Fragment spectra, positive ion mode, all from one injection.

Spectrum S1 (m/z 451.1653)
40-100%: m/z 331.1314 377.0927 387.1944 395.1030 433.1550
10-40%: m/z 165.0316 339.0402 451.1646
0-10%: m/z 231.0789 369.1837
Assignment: Tentative formulas, best first: C21H28N2O7P+ (score 0.18, explains 100%). Mass differences fit H2O to 433.1550, C4H8 to 395.1030. tR 3.8 min.

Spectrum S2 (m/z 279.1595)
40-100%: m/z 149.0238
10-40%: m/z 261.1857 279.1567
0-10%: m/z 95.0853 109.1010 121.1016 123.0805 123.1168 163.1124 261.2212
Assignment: C16H23O4+; most likely C16H22O4 as [M+H]+. No structure assigned. Class: Benzene and substituted derivatives. (p = 0.94). tR 3.9 min.
Ranked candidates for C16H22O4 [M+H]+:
- Dibutyl phthalate, CCCCOC(=O)c1ccccc1C(=O)OCCCC, p=0.30
- Diisobutyl phthalate, CC(C)COC(=O)c1ccccc1C(=O)OCC(C)C, p=0.07
- MEHP, CCCCC(CC)COC(=O)c1ccccc1C(=O)O, p=0.05
- other, p=0.58
Peak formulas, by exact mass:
- 279.1567: C16H23O4+ (precursor)
- 163.1124: C11H15O+
- 149.0238: C8H5O3+
- 109.1010: C8H13+
- 95.0853: C7H11+

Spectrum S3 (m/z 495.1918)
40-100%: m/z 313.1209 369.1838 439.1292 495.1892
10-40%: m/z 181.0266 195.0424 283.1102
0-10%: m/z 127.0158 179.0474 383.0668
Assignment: Tentative formulas, best first: C21H37O9P2+ (score 0.24, explains 100%). Mass differences fit C4H8 to 439.1292. tR 3.9 min.

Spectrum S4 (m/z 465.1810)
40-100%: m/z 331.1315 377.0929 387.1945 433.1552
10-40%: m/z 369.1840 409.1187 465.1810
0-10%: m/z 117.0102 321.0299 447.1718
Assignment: Mass differences fit CH4O to 433.1552, C4H8 to 409.1187. tR 4.0 min.

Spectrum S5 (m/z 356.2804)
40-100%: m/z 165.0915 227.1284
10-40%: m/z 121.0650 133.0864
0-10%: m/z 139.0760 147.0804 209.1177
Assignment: [M+NH4]+ of C20H34O4; a weak lead is CC(C)(C)CC(C)(C)c1ccc(OCCOCCOCCO)cc1 or something close to it. Class: Benzene and substituted derivatives. (p = 0.52). tR 4.0 min.
Ranked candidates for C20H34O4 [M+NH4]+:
- CC(C)(C)CC(C)(C)c1ccc(OCCOCCOCCO)cc1, p=0.38
- CCCCCC(C)(C)c1ccc(OCCOCCOCCO)cc1, p=0.06
- other, p=0.56
Peak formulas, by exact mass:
- 227.1284: C12H19O4+
- 165.0915: C10H13O2+
- 139.0760: C8H11O2+
- 121.0650: C8H9O+

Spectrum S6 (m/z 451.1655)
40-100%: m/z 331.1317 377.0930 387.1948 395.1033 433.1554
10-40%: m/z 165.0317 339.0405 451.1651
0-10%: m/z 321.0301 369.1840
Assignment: Tentative formulas, best first: C26H28O5P+ (score 0.11, explains 100%). Mass differences fit H2O to 433.1554, C4H8 to 395.1033. tR 4.0 min.

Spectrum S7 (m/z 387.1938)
40-100%: m/z 331.1315
10-40%: m/z 175.0160 387.1945
0-10%: m/z 231.0789 275.0689
Assignment: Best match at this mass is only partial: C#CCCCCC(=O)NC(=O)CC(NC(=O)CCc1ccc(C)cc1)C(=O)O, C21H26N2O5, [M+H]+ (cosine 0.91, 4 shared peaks). Tentative formulas, best first: C19H32O6P+ (score 0.39, explains 100%). Mass differences fit C4H8 to 331.1315. tR 4.0 min.

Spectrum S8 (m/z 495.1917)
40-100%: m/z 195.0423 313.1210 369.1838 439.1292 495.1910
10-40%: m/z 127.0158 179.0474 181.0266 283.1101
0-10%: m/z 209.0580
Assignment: Tentative formulas, best first: C21H37O9P2+ (score 0.21, explains 100%). Mass differences fit C4H8 to 439.1292. tR 4.1 min.

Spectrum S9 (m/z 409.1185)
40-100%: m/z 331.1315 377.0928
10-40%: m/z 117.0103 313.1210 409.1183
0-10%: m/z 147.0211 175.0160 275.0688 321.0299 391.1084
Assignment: Reads as metal adduct ion. (p = 0.80). tR 4.2 min.

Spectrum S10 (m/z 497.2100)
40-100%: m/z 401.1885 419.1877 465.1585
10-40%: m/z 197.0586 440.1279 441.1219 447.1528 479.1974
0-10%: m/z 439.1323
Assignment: Tentative formulas, best first: C27H33N2O5S+ (score 0.35, explains 78%). Mass differences fit H2O to 479.1974. tR 4.3 min.

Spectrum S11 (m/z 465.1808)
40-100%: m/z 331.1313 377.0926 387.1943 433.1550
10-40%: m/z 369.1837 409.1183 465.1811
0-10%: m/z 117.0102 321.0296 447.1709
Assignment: Mass differences fit CH4O to 433.1550, C4H8 to 409.1183. tR 4.3 min.

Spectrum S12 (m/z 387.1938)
40-100%: m/z 331.1312
10-40%: m/z 175.0159 387.1943
0-10%: m/z 231.0787 275.0687
Assignment: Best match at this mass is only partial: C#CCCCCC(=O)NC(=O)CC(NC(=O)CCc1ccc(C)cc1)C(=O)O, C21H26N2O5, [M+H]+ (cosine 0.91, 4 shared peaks). Tentative formulas, best first: C19H32O6P+ (score 0.38, explains 100%). Mass differences fit C4H8 to 331.1312. tR 4.3 min.

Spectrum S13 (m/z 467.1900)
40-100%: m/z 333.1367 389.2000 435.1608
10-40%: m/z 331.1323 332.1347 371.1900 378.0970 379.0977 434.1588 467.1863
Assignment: Tentative formulas, best first: C25H25F2N4O3+ (score 0.08, explains 91%). tR 4.4 min.

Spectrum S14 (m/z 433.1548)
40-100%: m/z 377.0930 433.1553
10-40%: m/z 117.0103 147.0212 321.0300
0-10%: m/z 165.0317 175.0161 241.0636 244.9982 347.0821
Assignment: Ion formula probably C19H31O7P2+. (p = 0.54). tR 4.4 min.
Ranked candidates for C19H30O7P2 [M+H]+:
- CC(C)(C)c1ccc(OP2(=O)OCC3(COP(=O)(O)C3)CO2)c(C(C)(C)C)c1 (in silico), p=0.16
- other, p=0.84
Peak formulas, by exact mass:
- 433.1553: C19H31O7P2+ (precursor)
- 377.0930: C15H23O7P2+ (C4H8 lost)
- 347.0821: C14H21O6P2+ (C5H10O lost)
- 321.0300: C11H15O7P2+
- 175.0161: C6H8O4P+
- 165.0317: C5H10O4P+
- 147.0212: C5H8O3P+

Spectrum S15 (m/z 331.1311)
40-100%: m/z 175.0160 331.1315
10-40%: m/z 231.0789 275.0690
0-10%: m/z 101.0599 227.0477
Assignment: Ion formula probably C15H24O6P+. (p = 0.50). tR 4.4 min.
Ranked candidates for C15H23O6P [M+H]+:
- CCCCOP(=O)(OCC1(CO)COC1)Oc1ccccc1 (in silico), p=0.15
- other, p=0.85
Peak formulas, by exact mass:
- 331.1315: C15H24O6P+ (precursor)
- 275.0690: C11H16O6P+ (C4H8 lost)
- 231.0789: C10H16O4P+
- 227.0477: C10H12O4P+
- 175.0160: C6H8O4P+
- 101.0599: C5H9O2+

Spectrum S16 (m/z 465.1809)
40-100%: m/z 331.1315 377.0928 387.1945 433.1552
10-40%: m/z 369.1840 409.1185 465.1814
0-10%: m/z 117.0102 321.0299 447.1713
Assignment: Mass differences fit CH4O to 433.1552, C4H8 to 409.1185. tR 4.5 min.

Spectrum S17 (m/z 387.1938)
40-100%: m/z 331.1313
10-40%: m/z 175.0159 387.1944
0-10%: m/z 231.0787 275.0688
Assignment: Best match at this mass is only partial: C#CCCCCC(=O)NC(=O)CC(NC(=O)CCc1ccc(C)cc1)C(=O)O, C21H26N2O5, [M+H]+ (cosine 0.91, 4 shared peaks). Tentative formulas, best first: C19H32O6P+ (score 0.39, explains 100%). Mass differences fit C4H8 to 331.1313. tR 4.5 min.

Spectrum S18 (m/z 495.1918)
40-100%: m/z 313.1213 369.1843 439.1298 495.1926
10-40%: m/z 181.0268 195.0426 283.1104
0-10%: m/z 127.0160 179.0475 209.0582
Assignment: Tentative formulas, best first: C21H37O9P2+ (score 0.24, explains 100%). Mass differences fit C4H8 to 439.1298. tR 4.5 min.

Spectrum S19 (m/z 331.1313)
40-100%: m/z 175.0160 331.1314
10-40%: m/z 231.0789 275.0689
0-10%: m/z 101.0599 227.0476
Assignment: Ion formula probably C15H24O6P+. (p = 0.50). tR 4.6 min.
Ranked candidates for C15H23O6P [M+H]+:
- CCCCOP(=O)(OCC1(CO)COC1)Oc1ccccc1 (in silico), p=0.15
- other, p=0.85
Peak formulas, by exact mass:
- 331.1314: C15H24O6P+ (precursor)
- 275.0689: C11H16O6P+ (C4H8 lost)
- 231.0789: C10H16O4P+
- 227.0476: C10H12O4P+
- 175.0160: C6H8O4P+
- 101.0599: C5H9O2+

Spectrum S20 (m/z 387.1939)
40-100%: m/z 331.1313
10-40%: m/z 175.0159 387.1942
0-10%: m/z 231.0787 275.0688
Assignment: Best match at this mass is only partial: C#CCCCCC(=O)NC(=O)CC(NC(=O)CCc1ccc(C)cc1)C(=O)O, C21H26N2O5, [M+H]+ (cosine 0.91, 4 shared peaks). Tentative formulas, best first: C19H32O6P+ (score 0.39, explains 100%). Mass differences fit C4H8 to 331.1313. tR 4.6 min.

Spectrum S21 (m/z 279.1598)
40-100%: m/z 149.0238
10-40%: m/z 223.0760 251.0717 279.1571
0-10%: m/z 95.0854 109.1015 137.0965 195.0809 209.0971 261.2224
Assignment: C16H23O4+; most likely C16H22O4 as [M+H]+. No structure assigned. Class: Benzene and substituted derivatives. This scan alone may not settle the call. (p = 0.85). tR 4.7 min.
Ranked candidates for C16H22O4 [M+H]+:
- Dibutyl phthalate, CCCCOC(=O)c1ccccc1C(=O)OCCCC, p=0.13
- Diisobutyl phthalate, CC(C)COC(=O)c1ccccc1C(=O)OCC(C)C, p=0.06
- MEHP, CCCCC(CC)COC(=O)c1ccccc1C(=O)O, p=0.05
- Octyl hydrogen phthalate, CCCCCCCCOC(=O)c1ccccc1C(=O)O, p=0.05
- Di-tert-butyl phthalate, CC(C)(C)OC(=O)c1ccccc1C(=O)OC(C)(C)C, p=0.03
- other, p=0.68
Peak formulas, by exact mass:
- 279.1571: C16H23O4+ (precursor)
- 209.0971: C15H13O+ (CH10O3 lost)
- 195.0809: C14H11O+ (C2H12O3 lost)
- 149.0238: C8H5O3+
- 137.0965: C9H13O+
- 109.1015: C8H13+
- 95.0854: C7H11+

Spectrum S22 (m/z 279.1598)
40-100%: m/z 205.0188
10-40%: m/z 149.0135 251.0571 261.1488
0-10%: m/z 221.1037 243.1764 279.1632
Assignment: Composition C16H23O4+; not identified further. This scan alone may not settle the call. Some main peaks are unassigned, so the spectrum may be mixed. tR 4.7 min.

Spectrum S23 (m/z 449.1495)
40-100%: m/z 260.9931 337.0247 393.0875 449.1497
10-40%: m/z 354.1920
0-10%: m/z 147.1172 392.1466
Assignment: Mass differences fit C4H8 to 393.0875. Small ions: 147.1172 C11H15+. tR 4.7 min.

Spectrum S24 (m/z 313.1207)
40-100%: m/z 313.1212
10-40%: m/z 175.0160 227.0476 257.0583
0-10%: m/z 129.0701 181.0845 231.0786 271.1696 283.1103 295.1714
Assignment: Tentative formulas, best first: C15H22O5P+ (score 0.49, explains 79%); C20H18NaO2+ (score 0.11, explains 79%). Mass differences fit C4H8 to 257.0583. tR 4.8 min.

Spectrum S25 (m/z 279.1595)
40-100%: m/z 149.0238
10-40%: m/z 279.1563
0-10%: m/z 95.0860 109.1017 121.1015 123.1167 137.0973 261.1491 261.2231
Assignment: C16H23O4+; most likely C16H22O4 as [M+H]+. No structure assigned. Class: Benzene and substituted derivatives. (p = 0.96). tR 4.9 min.
Ranked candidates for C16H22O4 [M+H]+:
- Dibutyl phthalate, CCCCOC(=O)c1ccccc1C(=O)OCCCC, p=0.30
- Diisobutyl phthalate, CC(C)COC(=O)c1ccccc1C(=O)OCC(C)C, p=0.07
- MEHP, CCCCC(CC)COC(=O)c1ccccc1C(=O)O, p=0.05
- other, p=0.58
Peak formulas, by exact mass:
- 279.1563: C16H23O4+ (precursor)
- 149.0238: C8H5O3+
- 137.0973: C9H13O+
- 123.1167: C9H15+
- 121.1015: C9H13+
- 109.1017: C8H13+
- 95.0860: C7H11+

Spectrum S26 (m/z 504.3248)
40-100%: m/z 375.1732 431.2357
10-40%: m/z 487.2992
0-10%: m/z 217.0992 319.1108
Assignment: Ion formula probably C29H47NO4P+. (p = 0.59). tR 4.9 min.
Ranked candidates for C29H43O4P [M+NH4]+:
- CC(C)(C)c1cc2c(c(C(C)(C)C)c1)OP(=O)(O)Oc1c(cc(C(C)(C)C)cc1C(C)(C)C)C2, p=0.47
- other, p=0.53
Peak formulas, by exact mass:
- 487.2992: C29H44O4P+ (NH3 lost)
- 431.2357: C25H36O4P+ (C4H11N lost)
- 375.1732: C21H28O4P+
- 319.1108: C17H20O4P+

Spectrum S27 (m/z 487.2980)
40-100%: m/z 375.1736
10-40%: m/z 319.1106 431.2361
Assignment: [M+H]+ of C29H43O4P; best candidate, uncertain: CC(C)(C)c1cc2c(c(C(C)(C)C)c1)OP(=O)(O)Oc1c(cc(C(C)(C)C)cc1C(C)(C)C)C2. Class: Organic phosphoric acids and derivatives. (p = 0.54). tR 5.0 min.
Ranked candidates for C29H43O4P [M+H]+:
- CC(C)(C)c1cc2c(c(C(C)(C)C)c1)OP(=O)(O)Oc1c(cc(C(C)(C)C)cc1C(C)(C)C)C2, p=0.54
- CC(C)(C)c1ccc2c(C(C)(C)C)c1Cc1c(C(C)(C)C)ccc(c1C(C)(C)C)OP(=O)(O)O2, p=0.04
- COP1(=O)Oc2c(cc(C(C)(C)C)cc2C(C)(C)C)-c2cc(C(C)(C)C)cc(C(C)(C)C)c2O1, p=0.04
- CC(C)(C)c1cc2c(c(C(C)(C)C)c1)Cc1c(cc(C(C)(C)C)cc1C(C)(C)C)OP(=O)(O)O2, p=0.04
- other, p=0.34
Peak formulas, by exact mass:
- 431.2361: C25H36O4P+ (C4H8 lost)
- 375.1736: C21H28O4P+
- 319.1106: C17H20O4P+

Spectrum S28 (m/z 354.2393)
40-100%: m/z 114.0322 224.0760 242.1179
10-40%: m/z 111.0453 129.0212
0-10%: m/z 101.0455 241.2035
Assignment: Ion formula probably C18H32N3O4+. This scan alone may not settle the call. (p = 0.72). tR 5.0 min.
Peak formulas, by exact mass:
- 111.0453: C6H7O2+

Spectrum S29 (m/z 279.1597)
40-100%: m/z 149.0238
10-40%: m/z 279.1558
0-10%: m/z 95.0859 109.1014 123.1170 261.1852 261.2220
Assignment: C16H23O4+; most likely C16H22O4 as [M+H]+. No structure assigned. Class: Benzene and substituted derivatives. (p = 0.96). tR 5.0 min.
Ranked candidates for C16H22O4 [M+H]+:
- Dibutyl phthalate, CCCCOC(=O)c1ccccc1C(=O)OCCCC, p=0.30
- Diisobutyl phthalate, CC(C)COC(=O)c1ccccc1C(=O)OCC(C)C, p=0.07
- MEHP, CCCCC(CC)COC(=O)c1ccccc1C(=O)O, p=0.05
- other, p=0.58
Peak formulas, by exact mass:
- 149.0238: C8H5O3+
- 109.1014: C8H13+
- 95.0859: C7H11+

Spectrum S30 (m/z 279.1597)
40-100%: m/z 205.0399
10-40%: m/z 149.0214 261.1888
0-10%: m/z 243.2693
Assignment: Composition C16H23O4+; not identified further. This scan alone may not settle the call. Some main peaks are unassigned, so the spectrum may be mixed. tR 5.0 min.

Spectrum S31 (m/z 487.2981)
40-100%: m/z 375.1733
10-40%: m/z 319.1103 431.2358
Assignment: [M+H]+ of C29H43O4P; best candidate, uncertain: CC(C)(C)c1cc2c(c(C(C)(C)C)c1)OP(=O)(O)Oc1c(cc(C(C)(C)C)cc1C(C)(C)C)C2. Class: Organic phosphoric acids and derivatives. (p = 0.54). tR 5.1 min.
Ranked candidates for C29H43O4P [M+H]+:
- CC(C)(C)c1cc2c(c(C(C)(C)C)c1)OP(=O)(O)Oc1c(cc(C(C)(C)C)cc1C(C)(C)C)C2, p=0.54
- CC(C)(C)c1ccc2c(C(C)(C)C)c1Cc1c(C(C)(C)C)ccc(c1C(C)(C)C)OP(=O)(O)O2, p=0.04
- COP1(=O)Oc2c(cc(C(C)(C)C)cc2C(C)(C)C)-c2cc(C(C)(C)C)cc(C(C)(C)C)c2O1, p=0.04
- CC(C)(C)c1cc2c(c(C(C)(C)C)c1)Cc1c(cc(C(C)(C)C)cc1C(C)(C)C)OP(=O)(O)O2, p=0.04
- other, p=0.34
Peak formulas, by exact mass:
- 431.2358: C25H36O4P+ (C4H8 lost)
- 375.1733: C21H28O4P+
- 319.1103: C17H20O4P+

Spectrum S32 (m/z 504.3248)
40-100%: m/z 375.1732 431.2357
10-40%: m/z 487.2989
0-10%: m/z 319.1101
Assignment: Ion formula probably C29H47NO4P+. (p = 0.59). tR 5.2 min.
Ranked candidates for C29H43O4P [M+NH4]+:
- CC(C)(C)c1cc2c(c(C(C)(C)C)c1)OP(=O)(O)Oc1c(cc(C(C)(C)C)cc1C(C)(C)C)C2, p=0.47
- other, p=0.53
Peak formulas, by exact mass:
- 487.2989: C29H44O4P+ (NH3 lost)
- 431.2357: C25H36O4P+ (C4H11N lost)
- 375.1732: C21H28O4P+
- 319.1101: C17H20O4P+

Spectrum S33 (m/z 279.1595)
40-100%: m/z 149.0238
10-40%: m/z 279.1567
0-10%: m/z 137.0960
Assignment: [M+H]+ of C16H22O4; a weak lead is Dibutyl phthalate, CCCCOC(=O)c1ccccc1C(=O)OCCCC or something close to it. Class: Benzene and substituted derivatives. (p = 0.50). tR 5.3 min.
Ranked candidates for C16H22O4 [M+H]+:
- Dibutyl phthalate, CCCCOC(=O)c1ccccc1C(=O)OCCCC, p=0.50
- Diisobutyl phthalate, CC(C)COC(=O)c1ccccc1C(=O)OCC(C)C, p=0.07
- MEHP, CCCCC(CC)COC(=O)c1ccccc1C(=O)O, p=0.05
- other, p=0.38
Peak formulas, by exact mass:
- 279.1567: C16H23O4+ (precursor)
- 149.0238: C8H5O3+

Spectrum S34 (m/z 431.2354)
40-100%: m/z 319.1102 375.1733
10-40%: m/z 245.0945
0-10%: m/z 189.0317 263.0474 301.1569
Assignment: Tentative formulas, best first: C25H36O4P+ (score 0.29, explains 100%). Mass differences fit C4H8 to 375.1733. tR 5.3 min.

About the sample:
Instrument: LTQ Velos ETD
Run type: pooled QC
Method: LC-MS/MS lipidomics, positive mode
Dataset: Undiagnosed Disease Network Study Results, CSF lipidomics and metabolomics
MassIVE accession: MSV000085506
